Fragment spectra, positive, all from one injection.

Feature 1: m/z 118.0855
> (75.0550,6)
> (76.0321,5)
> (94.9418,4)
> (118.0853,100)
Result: Tentative composition C5H12NO2+. A better scan would help confirm this. Observed at 3.7 min.

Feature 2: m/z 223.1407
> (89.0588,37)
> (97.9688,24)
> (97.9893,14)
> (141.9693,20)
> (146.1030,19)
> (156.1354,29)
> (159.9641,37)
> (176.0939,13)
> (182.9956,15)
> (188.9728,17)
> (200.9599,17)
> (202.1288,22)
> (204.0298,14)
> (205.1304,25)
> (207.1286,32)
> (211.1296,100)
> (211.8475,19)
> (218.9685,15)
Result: Precursor loses H2O to 205.1304. Observed at 1.3 min.

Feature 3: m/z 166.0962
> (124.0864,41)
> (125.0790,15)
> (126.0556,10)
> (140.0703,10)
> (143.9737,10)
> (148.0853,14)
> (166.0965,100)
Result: Likely formula C8H11N3O ([M+H]+, ion C8H12N3O+). Observed at 7.8 min.

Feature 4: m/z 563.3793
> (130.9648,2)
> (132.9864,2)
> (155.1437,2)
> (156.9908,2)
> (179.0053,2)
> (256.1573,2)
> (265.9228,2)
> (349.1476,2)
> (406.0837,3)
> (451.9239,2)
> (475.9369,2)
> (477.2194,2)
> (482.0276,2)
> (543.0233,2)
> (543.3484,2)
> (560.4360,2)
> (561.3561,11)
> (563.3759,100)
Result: Tentative composition C27H56NaO10+. This ion alone may not settle the call. Observed at 3.0 min.

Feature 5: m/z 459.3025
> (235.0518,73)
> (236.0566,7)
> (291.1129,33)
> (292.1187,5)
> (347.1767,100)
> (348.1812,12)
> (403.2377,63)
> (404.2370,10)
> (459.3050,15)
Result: Likely formula C28H43O3P ([M+H]+, ion C28H44O3P+). Class: Benzene and substituted derivatives. Estimated probability 0.89. Observed at 7.3 min.
Structure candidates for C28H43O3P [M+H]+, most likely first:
bis(2,4-ditert-butylphenyl) hydrogen phosphite, CC(C)(C)c1ccc(OP(O)Oc2ccc(C(C)(C)C)cc2C(C)(C)C)c(C(C)(C)C)c1 (49%)
bis(3,5-ditert-butylphenyl) hydrogen phosphite, CC(C)(C)c1cc(OP(O)Oc2cc(C(C)(C)C)cc(C(C)(C)C)c2)cc(C(C)(C)C)c1 (3%)
bis(3,4-ditert-butylphenyl) hydrogen phosphite, CC(C)(C)c1ccc(OP(O)Oc2ccc(C(C)(C)C)c(C(C)(C)C)c2)cc1C(C)(C)C (3%)
not listed (45%)
Peak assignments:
m/z 235.0518 C12H12O3P+
m/z 291.1129 C16H20O3P+
m/z 347.1767 C20H28O3P+
m/z 403.2377 C24H36O3P+ loss of C4H8
m/z 459.3050 precursor

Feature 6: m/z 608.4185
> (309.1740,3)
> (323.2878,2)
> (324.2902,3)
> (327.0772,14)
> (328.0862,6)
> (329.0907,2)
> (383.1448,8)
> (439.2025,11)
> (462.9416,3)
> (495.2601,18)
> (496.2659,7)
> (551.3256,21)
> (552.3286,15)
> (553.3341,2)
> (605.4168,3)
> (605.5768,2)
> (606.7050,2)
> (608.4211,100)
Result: Tentative composition C36H60NNaO3P+. This ion alone may not settle the call. Observed at 8.6 min.

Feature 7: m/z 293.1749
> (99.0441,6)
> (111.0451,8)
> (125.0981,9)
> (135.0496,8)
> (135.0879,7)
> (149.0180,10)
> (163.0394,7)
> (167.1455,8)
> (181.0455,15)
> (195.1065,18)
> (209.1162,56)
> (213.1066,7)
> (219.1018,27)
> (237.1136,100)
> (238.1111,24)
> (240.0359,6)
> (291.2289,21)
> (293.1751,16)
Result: Tentative composition C17H25O4+. Observed at 4.5 min.

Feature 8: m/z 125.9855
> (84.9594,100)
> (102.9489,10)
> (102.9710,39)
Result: Reads as calcium adduct ion (CaC3H4NO2+). A better scan would help confirm this. Estimated probability 0.87. Observed at 1.8 min.

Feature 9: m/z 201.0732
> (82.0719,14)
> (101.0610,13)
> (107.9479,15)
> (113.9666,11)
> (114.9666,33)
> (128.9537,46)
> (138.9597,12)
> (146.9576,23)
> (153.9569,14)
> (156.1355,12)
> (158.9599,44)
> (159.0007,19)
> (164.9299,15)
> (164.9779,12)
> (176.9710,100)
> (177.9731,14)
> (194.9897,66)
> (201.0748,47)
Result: Reads as inorganic or metal-containing ion. A better scan would help confirm this. Estimated probability 0.78. Observed at 2.4 min.

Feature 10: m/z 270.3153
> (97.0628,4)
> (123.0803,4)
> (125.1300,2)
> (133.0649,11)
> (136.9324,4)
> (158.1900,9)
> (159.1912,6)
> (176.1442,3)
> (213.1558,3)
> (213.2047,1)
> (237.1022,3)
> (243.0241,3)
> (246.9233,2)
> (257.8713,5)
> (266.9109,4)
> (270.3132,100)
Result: Tentative composition C18H40N+. Observed at 4.3 min.

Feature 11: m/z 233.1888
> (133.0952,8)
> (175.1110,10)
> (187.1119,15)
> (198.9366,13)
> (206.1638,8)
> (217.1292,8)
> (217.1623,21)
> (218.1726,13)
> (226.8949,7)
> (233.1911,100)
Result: Tentative composition C16H25O+. A better scan would help confirm this. Observed at 4.6 min.

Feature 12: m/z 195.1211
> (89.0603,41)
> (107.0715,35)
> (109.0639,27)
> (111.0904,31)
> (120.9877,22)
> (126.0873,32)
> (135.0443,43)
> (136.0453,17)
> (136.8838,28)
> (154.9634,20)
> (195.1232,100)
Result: Tentative composition C11H16NO2+. What was isolated is the M+1 isotope of that ion. Observed at 4.5 min.

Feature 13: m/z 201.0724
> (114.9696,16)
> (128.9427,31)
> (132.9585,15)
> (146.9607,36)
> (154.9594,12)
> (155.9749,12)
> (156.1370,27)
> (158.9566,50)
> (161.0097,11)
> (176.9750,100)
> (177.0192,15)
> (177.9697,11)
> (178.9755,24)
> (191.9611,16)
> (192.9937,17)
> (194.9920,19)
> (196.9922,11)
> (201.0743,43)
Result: Reads as inorganic or metal-containing ion. A better scan would help confirm this. Estimated probability 0.77. Observed at 1.7 min.

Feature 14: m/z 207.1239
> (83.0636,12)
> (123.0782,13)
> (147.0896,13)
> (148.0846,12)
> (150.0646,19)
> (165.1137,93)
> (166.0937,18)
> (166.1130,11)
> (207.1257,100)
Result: Precursor loses C2H2O to 165.1137. Formula candidates: C10H15N4O+ (37% of fragment height). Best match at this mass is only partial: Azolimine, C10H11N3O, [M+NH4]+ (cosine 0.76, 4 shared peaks). Observed at 9.1 min.

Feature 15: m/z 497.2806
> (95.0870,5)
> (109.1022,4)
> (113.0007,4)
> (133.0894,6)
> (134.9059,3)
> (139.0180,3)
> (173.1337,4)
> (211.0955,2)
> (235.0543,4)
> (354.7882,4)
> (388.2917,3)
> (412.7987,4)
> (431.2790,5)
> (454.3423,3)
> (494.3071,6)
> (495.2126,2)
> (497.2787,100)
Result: Ion formula C28H43NaO4P+; adduct and structure open. This ion alone may not settle the call. Observed at 4.7 min.

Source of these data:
Mass spectrometer: maXis
Run type: blank
Project: AMG 500 09202016
